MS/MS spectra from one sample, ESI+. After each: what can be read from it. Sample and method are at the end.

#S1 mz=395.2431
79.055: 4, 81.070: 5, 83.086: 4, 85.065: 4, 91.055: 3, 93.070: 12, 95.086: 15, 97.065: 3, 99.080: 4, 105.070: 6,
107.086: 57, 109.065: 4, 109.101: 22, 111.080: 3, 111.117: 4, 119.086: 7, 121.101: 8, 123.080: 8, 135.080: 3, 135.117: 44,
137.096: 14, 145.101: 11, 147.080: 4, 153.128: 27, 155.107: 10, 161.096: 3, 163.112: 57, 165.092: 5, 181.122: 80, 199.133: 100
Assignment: C22H35O6+; most likely C22H34O6 as [M+H]+. No structure assigned. Eluted at 8.8 min.

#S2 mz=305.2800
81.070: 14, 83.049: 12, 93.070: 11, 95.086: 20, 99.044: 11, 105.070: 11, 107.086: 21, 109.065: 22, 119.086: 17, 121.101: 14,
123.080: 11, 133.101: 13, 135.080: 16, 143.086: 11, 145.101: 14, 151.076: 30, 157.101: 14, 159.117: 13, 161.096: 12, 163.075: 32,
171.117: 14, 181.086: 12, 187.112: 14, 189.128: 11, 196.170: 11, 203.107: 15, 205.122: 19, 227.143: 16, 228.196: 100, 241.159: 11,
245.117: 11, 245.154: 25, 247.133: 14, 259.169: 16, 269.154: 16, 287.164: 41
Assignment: Fragments with one fitting formula: 105.070 C8H9+, 99.044 C5H7O2+, 95.086 C7H11+, 93.070 C7H9+, 83.049 C5H7O+, 81.070 C6H9+. Eluted at 8.4 min.

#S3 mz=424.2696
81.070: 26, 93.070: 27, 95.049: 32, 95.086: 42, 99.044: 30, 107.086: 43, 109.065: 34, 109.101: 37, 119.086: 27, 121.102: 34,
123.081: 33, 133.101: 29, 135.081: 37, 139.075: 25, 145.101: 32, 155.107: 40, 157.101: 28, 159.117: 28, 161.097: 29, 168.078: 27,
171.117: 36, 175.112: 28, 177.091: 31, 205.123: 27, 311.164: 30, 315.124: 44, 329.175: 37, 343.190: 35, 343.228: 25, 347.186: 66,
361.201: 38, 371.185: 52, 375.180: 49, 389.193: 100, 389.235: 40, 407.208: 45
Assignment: C23H38NO6+; most likely C23H34O6 as [M+NH4]+. No structure assigned. Eluted at 8.5 min.

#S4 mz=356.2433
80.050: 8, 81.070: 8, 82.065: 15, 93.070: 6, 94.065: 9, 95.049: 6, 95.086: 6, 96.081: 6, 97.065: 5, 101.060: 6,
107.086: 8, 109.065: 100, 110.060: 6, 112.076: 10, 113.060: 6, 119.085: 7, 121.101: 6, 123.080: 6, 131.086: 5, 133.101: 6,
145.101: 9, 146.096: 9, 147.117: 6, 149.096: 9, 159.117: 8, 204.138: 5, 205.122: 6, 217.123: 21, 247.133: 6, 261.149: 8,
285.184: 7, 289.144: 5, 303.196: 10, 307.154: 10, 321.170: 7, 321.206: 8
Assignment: Peaks explained: 303.196 C19H27O3+, 145.101 C11H13+, 109.065 C7H9O+. C19H34NO5+; most likely C19H30O5 as [M+NH4]+. No structure assigned. Eluted at 8.6 min.

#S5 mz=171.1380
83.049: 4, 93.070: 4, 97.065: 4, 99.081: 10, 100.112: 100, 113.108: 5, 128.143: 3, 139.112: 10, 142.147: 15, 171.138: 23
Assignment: Neutral losses: CH4O to 139.112. C10H19O2+; most likely C10H18O2 as [M+H]+. No structure assigned. Much of the strong signal is not assigned to this ion. Eluted at 9.0 min.

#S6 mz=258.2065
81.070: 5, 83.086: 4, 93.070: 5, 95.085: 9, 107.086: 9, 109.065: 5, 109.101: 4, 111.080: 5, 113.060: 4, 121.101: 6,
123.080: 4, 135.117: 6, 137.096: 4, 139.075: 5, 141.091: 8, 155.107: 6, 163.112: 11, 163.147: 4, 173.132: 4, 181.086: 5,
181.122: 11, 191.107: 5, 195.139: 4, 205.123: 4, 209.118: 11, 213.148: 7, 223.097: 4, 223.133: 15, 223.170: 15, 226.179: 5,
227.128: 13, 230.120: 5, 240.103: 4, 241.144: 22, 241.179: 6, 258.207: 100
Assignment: Neutral losses: NH3 to 241.179, CH4O to 226.179, H2O + NH3 to 223.170, C2H7N to 213.148. Best ion formula, uncertain: C14H28NO3+. Eluted at 8.6 min.

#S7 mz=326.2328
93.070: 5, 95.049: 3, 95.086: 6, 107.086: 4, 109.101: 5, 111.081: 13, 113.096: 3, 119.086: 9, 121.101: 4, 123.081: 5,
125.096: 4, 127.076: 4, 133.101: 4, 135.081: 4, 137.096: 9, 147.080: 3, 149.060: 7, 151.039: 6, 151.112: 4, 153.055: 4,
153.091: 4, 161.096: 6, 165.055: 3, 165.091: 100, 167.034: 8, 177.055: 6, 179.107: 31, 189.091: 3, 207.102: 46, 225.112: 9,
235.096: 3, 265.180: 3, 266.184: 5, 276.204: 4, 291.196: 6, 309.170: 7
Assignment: C18H32NO4+; most likely C18H28O4 as [M+NH4]+. No structure assigned. Eluted at 9.7 min.

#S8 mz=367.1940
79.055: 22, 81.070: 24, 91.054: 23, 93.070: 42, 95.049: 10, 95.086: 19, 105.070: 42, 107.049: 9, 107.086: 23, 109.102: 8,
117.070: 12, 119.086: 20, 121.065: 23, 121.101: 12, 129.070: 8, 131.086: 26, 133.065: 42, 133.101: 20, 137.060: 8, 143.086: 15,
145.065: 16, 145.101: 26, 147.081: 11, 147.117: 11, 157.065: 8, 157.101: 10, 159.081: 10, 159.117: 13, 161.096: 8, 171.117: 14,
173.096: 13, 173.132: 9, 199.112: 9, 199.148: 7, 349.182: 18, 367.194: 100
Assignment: Neutral losses: H2O to 349.182. Fragments with one fitting formula: 145.101 C11H13+, 131.086 C10H11+, 121.065 C8H9O+, 107.086 C8H11+, 105.070 C8H9+, 93.070 C7H9+, 91.054 C7H7+, 81.070 C6H9+. Often a marker: 91.054 (benzyl or tropylium); isomers are possible. Candidate ion formulas, none certain: C20H31O4S+ 0.90. Eluted at 8.9 min.

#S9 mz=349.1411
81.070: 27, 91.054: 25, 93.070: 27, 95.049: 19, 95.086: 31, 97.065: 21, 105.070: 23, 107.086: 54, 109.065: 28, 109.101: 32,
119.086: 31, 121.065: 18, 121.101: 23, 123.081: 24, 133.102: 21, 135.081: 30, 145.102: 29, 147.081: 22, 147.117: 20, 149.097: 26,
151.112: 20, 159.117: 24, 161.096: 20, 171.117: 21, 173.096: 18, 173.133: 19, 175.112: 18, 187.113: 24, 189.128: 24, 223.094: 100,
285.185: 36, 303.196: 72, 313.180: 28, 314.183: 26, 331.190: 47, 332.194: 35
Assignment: Best ion formula, uncertain: C17H26KO5+. Another ion of the same compound would help confirm this. Eluted at 9.2 min.

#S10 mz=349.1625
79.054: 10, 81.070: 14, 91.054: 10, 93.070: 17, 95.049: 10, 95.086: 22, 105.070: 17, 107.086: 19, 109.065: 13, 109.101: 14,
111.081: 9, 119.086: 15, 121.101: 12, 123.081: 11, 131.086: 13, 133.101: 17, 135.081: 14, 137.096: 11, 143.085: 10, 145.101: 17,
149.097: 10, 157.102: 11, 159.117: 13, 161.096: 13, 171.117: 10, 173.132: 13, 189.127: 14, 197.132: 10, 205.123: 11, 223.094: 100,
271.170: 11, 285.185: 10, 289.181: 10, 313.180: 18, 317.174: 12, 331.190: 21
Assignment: Best ion formula, uncertain: C17H26NaO6+. Eluted at 9.3 min.

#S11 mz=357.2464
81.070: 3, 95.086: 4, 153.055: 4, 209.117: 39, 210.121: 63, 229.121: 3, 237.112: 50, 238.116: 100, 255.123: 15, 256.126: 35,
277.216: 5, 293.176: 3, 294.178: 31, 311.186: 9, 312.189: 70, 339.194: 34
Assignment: Neutral losses: C2H7N to 312.189. Best ion formula, uncertain: C19H34NO5+. What was isolated is the M+1 isotope of that ion. Eluted at 9.2 min.

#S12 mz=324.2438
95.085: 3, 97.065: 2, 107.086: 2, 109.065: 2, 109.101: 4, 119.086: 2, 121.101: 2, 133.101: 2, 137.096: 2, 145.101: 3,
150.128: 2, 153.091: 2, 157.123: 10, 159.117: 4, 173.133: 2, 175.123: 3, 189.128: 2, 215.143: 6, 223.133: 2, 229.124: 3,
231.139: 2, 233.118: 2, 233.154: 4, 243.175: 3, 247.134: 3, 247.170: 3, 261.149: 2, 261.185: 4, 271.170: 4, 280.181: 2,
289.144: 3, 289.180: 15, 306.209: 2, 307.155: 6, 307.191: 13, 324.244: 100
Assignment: Fragments with one fitting formula: 159.117 C12H15+, 145.101 C11H13+, 133.101 C10H13+, 119.086 C9H11+, 109.101 C8H13+, 109.065 C7H9O+, 107.086 C8H11+, 95.085 C7H11+. Eluted at 8.8 min.

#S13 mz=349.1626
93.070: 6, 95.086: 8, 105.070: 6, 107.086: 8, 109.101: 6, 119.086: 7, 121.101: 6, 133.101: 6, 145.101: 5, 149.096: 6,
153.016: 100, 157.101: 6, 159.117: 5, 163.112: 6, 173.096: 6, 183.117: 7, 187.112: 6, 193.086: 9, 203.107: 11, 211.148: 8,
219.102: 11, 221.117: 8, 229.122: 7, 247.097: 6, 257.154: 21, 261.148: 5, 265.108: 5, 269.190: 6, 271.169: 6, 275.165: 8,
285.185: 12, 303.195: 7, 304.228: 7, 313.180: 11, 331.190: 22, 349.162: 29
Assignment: Assigned ions: 257.154 C17H21O2+, 203.107 C13H15O2+, 153.016 C5H6NaO4+. C17H26NaO6+; most likely C17H26O6 as [M+Na]+. No structure assigned. Eluted at 8.7 min.

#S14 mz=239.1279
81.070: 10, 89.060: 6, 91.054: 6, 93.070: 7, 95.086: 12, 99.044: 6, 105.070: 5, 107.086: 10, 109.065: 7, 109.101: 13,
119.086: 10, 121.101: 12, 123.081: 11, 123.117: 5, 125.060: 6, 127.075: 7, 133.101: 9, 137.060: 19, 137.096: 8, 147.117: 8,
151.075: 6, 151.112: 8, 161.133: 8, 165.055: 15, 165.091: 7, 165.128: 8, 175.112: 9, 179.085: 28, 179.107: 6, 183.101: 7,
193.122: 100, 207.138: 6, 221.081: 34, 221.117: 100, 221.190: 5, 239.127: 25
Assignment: Neutral losses: H2O to 221.117, CH2O2 to 193.122. Main product ions: 221.117 C13H17O3+, 193.122 C12H17O2+, 165.055 C9H9O3+, 137.060 C8H9O2+, 109.101 C8H13+, 95.086 C7H11+. C13H19O4+; most likely C13H18O4 as [M+H]+. No structure assigned. Eluted at 9.7 min.

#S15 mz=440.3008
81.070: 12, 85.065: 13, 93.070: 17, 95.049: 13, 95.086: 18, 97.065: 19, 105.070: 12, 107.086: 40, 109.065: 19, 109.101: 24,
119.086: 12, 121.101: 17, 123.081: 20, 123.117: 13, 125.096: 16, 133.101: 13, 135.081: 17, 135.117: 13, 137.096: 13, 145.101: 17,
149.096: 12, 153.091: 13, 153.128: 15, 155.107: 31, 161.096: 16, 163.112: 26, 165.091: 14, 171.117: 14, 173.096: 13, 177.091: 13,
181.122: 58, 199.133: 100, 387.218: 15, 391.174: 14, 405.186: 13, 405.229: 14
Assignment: Best ion formula, uncertain: C24H42NO6+. Eluted at 8.8 min.

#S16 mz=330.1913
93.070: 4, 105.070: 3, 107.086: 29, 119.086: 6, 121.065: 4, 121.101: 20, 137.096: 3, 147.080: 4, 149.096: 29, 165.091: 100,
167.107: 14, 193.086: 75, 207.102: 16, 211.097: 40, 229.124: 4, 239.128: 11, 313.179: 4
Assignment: Neutral losses: C3H9NO2 to 239.128. C16H28NO6+; most likely C16H24O6 as [M+NH4]+. No structure assigned. Eluted at 9.3 min.

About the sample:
Source given for the study: Ocean Environmental Samples
Acquired on: Q Exactive
Sample: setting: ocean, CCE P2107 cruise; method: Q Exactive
Title: 220420 CCEP2107JA EnvMetabOrbi
MassIVE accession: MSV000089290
